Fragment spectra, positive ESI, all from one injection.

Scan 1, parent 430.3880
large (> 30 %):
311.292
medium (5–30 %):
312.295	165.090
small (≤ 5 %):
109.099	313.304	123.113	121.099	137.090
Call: Tentative formulas, best first: C25H52NO4+, score 0.66. Assuming C25H52NO4+: peaks explained: 311.292 C20H39O2+, 165.090 C10H13O2+. It comes off at 2101 s.

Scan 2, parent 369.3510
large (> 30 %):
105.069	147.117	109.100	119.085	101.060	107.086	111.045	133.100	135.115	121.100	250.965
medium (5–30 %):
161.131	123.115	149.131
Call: Fragments with one fitting formula: 147.117 C11H15+, 119.085 C9H11+, 111.045 C6H7O2+, 109.100 C8H13+, 107.086 C8H11+, 105.069 C8H9+, 101.060 C5H9O2+. Tentative formulas, best first: C27H45+, score 0.45. It comes off at 2107 s.

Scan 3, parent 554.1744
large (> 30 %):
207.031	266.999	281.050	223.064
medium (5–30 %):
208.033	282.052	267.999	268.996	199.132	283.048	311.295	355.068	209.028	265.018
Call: Reads as siloxane background ion. Confidence 0.95. It comes off at 2162 s.

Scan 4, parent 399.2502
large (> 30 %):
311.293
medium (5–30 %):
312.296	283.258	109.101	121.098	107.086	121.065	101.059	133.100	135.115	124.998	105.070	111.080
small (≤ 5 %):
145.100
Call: Fragments with one fitting formula: 109.101 C8H13+, 107.086 C8H11+, 105.070 C8H9+. It comes off at 2117 s.

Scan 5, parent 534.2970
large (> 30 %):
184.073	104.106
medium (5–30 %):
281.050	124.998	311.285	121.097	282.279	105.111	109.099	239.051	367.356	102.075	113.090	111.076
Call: Fragments with one fitting formula: 121.097 C4H13N2O2+, 104.106 C5H14NO+. It comes off at 2204 s.

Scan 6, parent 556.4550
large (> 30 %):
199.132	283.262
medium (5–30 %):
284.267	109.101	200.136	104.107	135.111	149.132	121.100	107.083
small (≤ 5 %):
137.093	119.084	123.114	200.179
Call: Fragments with one fitting formula: 149.132 C11H17+, 109.101 C8H13+, 104.107 C5H14NO+. It comes off at 2109 s.

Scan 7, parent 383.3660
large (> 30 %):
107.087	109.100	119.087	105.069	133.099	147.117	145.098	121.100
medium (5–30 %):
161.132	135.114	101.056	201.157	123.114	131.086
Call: Fragments with one fitting formula: 161.132 C12H17+, 147.117 C11H15+, 131.086 C10H11+, 121.100 C9H13+, 109.100 C8H13+, 105.069 C8H9+. It comes off at 2220 s.

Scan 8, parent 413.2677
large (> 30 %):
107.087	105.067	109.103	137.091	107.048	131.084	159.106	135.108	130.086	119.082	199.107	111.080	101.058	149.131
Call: Ion formula probably C26H37O4+. Some main peaks are unassigned, so the spectrum may be mixed. It comes off at 2118 s.

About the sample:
Listed for the study as a whole: rat, mouse
Mass spectrometer: 6530 QTOF/MS
Preparation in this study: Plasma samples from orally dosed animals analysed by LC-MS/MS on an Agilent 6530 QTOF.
Material: plasma
Study: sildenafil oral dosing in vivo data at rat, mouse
